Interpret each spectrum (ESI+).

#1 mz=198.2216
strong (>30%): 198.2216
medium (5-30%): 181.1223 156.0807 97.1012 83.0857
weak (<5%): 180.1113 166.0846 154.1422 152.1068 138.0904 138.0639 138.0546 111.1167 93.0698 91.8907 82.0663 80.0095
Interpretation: Ion formula C13H28N+; adduct and structure open. Retention time: 480 s.

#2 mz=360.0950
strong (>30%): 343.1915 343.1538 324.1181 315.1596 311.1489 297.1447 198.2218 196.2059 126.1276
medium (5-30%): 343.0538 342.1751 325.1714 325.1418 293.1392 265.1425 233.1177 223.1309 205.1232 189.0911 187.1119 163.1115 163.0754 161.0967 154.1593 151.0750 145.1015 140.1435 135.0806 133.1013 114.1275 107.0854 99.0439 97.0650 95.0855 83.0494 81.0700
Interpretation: Precursor loses HCl to 324.1181. Fragments with one fitting formula: 154.1593 C10H20N+, 145.1015 C11H13+, 140.1435 C9H18N+, 135.0806 C9H11O+, 133.1013 C10H13+, 126.1276 C8H16N+, 114.1275 C7H16N+, 107.0854 C8H11+, 99.0439 C5H7O2+, 97.0650 C6H9O+, 95.0855 C7H11+, 83.0494 C5H7O+, 81.0700 C6H9+. No formula scored well. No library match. Retention time: 481 s.

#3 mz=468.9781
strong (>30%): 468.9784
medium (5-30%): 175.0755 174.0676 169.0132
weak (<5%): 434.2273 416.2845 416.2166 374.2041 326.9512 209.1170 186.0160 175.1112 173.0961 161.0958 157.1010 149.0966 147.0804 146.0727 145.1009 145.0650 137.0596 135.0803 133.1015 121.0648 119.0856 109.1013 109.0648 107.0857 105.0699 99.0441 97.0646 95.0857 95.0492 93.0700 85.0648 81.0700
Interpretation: Fragments with one fitting formula: 161.0958 C11H13O+, 157.1010 C12H13+, 149.0966 C10H13O+, 145.1009 C11H13+, 135.0803 C9H11O+, 133.1015 C10H13+, 121.0648 C8H9O+, 119.0856 C9H11+, 109.1013 C8H13+, 109.0648 C7H9O+, 107.0857 C8H11+, 105.0699 C8H9+, 99.0441 C5H7O2+, 97.0646 C6H9O+, 95.0857 C7H11+, 95.0492 C6H7O+, 93.0700 C7H9+, 85.0648 C5H9O+, 81.0700 C6H9+. No formula scored well. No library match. Retention time: 480 s.

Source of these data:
Source given for the study: Ocean Environmental Samples
MS platform: Q Exactive
Method: Q Exactive LC-MS
Data set: 220420 PlumesBlooms EnvMetabOrbi
Repository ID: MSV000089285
